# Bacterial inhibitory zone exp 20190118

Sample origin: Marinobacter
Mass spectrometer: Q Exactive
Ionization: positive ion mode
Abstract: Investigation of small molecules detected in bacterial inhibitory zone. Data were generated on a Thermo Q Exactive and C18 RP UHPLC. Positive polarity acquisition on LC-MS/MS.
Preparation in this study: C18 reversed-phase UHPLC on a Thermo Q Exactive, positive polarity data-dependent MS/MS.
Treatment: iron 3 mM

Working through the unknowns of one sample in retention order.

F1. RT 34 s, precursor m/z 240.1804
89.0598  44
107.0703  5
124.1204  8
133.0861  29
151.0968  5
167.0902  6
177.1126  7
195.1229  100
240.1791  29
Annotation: Losses from the precursor: C2H7N to 195.1229. Assigned ions: 195.1229 C8H19O5+, 177.1126 C8H17O4+, 89.0598 C4H9O2+. Likely 3,6,9,12-Tetraoxatetradecan-1-ol, CCOCCOCCOCCOCCO (C10H22O5, [M+NH4]+). Class: Organooxygen compounds. Estimated probability 0.72.
Possible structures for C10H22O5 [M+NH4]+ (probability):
- 3,6,9,12-Tetraoxatetradecan-1-ol, CCOCCOCCOCCOCCO, p=0.72
- not listed, p=0.28

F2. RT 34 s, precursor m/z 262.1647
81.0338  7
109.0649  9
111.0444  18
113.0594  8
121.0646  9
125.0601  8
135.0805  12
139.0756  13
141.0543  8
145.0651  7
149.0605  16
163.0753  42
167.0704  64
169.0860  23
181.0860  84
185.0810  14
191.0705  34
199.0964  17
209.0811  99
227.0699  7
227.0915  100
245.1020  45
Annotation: Composition C10H25NNaO5+; not identified further. This ion alone may not settle the call. Some main peaks are unassigned, so the spectrum may be mixed.

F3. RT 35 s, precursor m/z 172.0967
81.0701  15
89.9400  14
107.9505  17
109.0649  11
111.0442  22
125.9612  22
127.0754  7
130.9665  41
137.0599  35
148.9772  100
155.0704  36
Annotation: Losses from the precursor: NH3 to 155.0704, H2O + NH3 to 137.0599. Assigned ions: 155.0704 C8H11O3+, 137.0599 C8H9O2+, 127.0754 C7H11O2+, 111.0442 C6H7O2+, 109.0649 C7H9O+, 81.0701 C6H9+. Composition C8H14NO3+; not identified further. Some main peaks are unassigned, so the spectrum may be mixed.

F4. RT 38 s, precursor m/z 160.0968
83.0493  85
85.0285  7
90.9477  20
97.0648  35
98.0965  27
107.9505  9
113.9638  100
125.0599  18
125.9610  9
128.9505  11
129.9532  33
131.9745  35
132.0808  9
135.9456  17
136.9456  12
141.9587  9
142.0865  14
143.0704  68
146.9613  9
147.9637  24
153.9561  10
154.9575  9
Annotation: Losses from the precursor: NH3 to 143.0704, H2O to 142.0865, H2O + NH3 to 125.0599. Best ion formula, uncertain: C7H14NO3+. The call may need more than this one scan.

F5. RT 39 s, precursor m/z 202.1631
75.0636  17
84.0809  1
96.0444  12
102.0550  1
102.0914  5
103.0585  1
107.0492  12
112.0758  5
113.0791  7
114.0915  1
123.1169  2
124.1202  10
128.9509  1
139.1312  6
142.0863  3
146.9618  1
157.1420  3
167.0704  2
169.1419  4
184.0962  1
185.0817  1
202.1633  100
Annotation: Losses from the precursor: CH3NO to 157.1420. Composition C10H21N2O2+; not identified further. The selected precursor is its M+1 isotope peak.

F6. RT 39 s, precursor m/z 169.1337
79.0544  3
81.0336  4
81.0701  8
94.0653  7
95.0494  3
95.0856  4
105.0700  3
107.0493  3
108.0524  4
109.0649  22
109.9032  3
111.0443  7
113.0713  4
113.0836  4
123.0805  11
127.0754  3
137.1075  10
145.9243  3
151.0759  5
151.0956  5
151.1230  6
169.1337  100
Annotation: Losses from the precursor: H2O to 151.1230, CH4O to 137.1075, C4H8 to 113.0713. Peaks explained: 151.1230 C9H15N2+, 137.1075 C8H13N2+, 109.0649 C7H9O+, 95.0856 C7H11+, 94.0653 C6H8N+, 81.0701 C6H9+. C9H17N2O+; most likely C9H16N2O as [M+H]+. No structure assigned. Estimated probability 0.85.

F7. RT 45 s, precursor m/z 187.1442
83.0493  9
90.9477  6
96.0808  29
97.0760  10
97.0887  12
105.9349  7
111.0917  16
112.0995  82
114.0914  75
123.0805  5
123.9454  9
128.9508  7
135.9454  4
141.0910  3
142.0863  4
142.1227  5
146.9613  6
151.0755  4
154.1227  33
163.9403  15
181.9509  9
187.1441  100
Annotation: Losses from the precursor: C3H9NO2 to 96.0808. Assigned ions: 114.0914 C6H12NO+, 111.0917 C6H11N2+, 97.0760 C5H9N2+, 96.0808 C6H10N+. C9H19N2O2+; most likely C9H18N2O2 as [M+H]+. No structure assigned. Estimated probability 0.89.

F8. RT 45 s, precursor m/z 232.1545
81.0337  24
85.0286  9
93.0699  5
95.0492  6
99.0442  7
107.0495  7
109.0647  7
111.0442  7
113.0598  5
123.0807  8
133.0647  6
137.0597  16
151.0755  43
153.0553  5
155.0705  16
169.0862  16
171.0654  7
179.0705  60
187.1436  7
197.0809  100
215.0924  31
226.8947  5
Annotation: Peaks explained: 169.0862 C9H13O3+, 155.0705 C8H11O3+, 151.0755 C9H11O2+, 137.0597 C8H9O2+, 85.0286 C4H5O2+, 81.0337 C5H5O+. C11H22NO4+; most likely C11H18O4 as [M+NH4]+. No structure assigned. Some main peaks are unassigned, so the spectrum may be mixed.

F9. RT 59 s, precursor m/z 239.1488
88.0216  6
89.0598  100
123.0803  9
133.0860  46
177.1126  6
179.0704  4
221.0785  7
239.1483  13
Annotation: Fragments: 133.0860 C6H13O3+, 89.0598 C4H9O2+. Likely pentaethylene glycol, OCCOCCOCCOCCOCCO (C10H22O6, [M+H]+). Class: Organooxygen compounds. Estimated probability 0.87.
Possible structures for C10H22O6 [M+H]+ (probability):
- pentaethylene glycol, OCCOCCOCCOCCOCCO, p=0.87
- not listed, p=0.13

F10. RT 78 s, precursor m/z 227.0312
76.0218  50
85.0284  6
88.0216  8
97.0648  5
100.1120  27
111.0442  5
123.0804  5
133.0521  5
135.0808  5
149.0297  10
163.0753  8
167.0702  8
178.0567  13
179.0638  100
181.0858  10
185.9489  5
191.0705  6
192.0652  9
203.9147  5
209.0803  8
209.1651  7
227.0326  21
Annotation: Formula candidates: C9H11N2OS2+ (49% of fragment height). The first would be C9H10N2OS2 as [M+H]+. Assuming C9H11N2OS2+: main product ions: 179.0638 C9H11N2S+, 97.0648 C6H9O+, 88.0216 C3H6NS+, 76.0218 C2H6NS+.

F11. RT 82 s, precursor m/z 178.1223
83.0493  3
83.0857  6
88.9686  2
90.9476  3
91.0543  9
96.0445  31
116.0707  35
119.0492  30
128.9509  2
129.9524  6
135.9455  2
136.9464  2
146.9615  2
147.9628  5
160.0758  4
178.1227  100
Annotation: Losses from the precursor: C3H9N to 119.0492. Fragment formulas: 119.0492 C8H7O+, 96.0445 C5H6NO+, 91.0543 C7H7+. Composition C11H16NO+; not identified further. Estimated probability 0.93.

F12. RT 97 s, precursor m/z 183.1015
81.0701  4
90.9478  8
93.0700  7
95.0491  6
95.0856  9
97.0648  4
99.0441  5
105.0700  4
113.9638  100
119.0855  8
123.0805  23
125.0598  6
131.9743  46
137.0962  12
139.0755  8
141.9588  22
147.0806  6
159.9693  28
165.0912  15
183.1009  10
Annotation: Losses from the precursor: H2O to 165.0912, CH2O2 to 137.0962. Best ion formula, uncertain: C10H15O3+. Some main peaks are unassigned, so the spectrum may be mixed.

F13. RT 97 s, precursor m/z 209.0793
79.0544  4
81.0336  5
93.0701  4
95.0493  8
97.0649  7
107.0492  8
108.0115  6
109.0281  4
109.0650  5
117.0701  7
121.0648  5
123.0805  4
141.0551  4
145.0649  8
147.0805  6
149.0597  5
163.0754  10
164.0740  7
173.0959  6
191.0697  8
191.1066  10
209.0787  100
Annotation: Losses from the precursor: H2O to 191.0697. Fragments with one fitting formula: 117.0701 C9H9+, 93.0701 C7H9+, 79.0544 C6H7+.

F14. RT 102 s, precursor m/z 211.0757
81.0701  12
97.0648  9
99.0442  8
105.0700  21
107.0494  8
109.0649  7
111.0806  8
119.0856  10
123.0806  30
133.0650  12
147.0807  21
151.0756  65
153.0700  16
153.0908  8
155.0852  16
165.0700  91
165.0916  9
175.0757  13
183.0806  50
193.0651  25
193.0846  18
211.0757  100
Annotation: Losses from the precursor: H2O to 193.0651, CO to 183.0806, CH2O2 to 165.0700. Assigned ions: 193.0651 C14H9O+, 183.0806 C13H11O+, 165.0700 C13H9+, 155.0852 C12H11+, 153.0700 C12H9+, 107.0494 C7H7O+. Composition C14H11O2+; not identified further.

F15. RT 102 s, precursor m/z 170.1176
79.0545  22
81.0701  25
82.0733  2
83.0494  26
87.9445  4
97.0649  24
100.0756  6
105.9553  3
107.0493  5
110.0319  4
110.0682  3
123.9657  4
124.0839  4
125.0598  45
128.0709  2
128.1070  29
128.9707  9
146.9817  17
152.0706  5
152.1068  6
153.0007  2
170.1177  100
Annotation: Losses from the precursor: H2O to 152.1068, C2H2O to 128.1070, C2H7N to 125.0598, C3H9NO2 to 79.0545. Fragment formulas: 128.1070 C7H14NO+, 125.0598 C7H9O2+. C9H16NO2+; most likely C9H15NO2 as [M+H]+. No structure assigned. Estimated probability 0.86.

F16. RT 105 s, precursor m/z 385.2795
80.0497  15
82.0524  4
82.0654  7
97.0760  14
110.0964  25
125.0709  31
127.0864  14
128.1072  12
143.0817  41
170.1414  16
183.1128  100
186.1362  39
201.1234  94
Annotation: Fragments with one fitting formula: 110.0964 C7H12N+, 97.0760 C5H9N2+, 82.0654 C5H8N+, 80.0497 C5H6N+.

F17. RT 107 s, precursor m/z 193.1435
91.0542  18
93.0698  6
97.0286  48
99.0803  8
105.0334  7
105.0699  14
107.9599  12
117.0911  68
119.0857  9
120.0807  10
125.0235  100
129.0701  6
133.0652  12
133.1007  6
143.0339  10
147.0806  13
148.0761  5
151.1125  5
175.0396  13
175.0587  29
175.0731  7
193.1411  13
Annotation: Best ion formula, uncertain: C9H21O4+. This ion alone may not settle the call.

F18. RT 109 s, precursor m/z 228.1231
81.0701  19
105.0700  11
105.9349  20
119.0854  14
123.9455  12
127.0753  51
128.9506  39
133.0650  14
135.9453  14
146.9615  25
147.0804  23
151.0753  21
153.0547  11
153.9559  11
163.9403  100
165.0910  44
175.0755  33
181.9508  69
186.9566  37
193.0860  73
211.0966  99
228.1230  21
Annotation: Losses from the precursor: NH3 to 211.0966, H2O + NH3 to 193.0860. Fragment formulas: 211.0966 C11H15O4+, 193.0860 C11H13O3+, 165.0910 C10H13O2+, 127.0753 C7H11O2+. C11H18NO4+; most likely C11H14O4 as [M+NH4]+. No structure assigned. Estimated probability 0.98.

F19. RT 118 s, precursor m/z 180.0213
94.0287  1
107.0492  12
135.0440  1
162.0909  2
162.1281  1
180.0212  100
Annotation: Best ion formula, uncertain: C9H7ClNO+. A better scan would help confirm this. Estimated probability 0.81.

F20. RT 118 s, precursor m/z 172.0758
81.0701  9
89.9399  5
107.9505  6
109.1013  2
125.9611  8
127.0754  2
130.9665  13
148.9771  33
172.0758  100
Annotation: Composition C11H10NO+; not identified further. This ion alone may not settle the call.

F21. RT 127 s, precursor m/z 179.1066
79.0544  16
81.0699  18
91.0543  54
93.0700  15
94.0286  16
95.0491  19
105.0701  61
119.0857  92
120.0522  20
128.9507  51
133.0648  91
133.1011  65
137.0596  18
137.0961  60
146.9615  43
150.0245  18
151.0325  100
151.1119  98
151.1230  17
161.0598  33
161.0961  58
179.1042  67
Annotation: Losses from the precursor: CO to 151.1119, CH2O2 to 133.1011, C2H6O to 133.0648, C2H4O2 to 119.0857. Composition C11H15O2+; not identified further. This ion alone may not settle the call. Estimated probability 0.98.

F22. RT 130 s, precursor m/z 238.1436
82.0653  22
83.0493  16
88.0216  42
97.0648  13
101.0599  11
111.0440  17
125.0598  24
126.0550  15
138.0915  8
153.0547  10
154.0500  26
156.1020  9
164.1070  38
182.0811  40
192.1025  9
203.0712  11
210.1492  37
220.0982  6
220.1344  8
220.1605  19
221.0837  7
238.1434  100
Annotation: Losses from the precursor: CO to 210.1492, C2H6O to 192.1025, C4H8 to 182.0811. Fragments: 182.0811 C9H12NO3+, 164.1070 C10H14NO+. Best ion formula, uncertain: C13H20NO3+. Estimated probability 0.72.
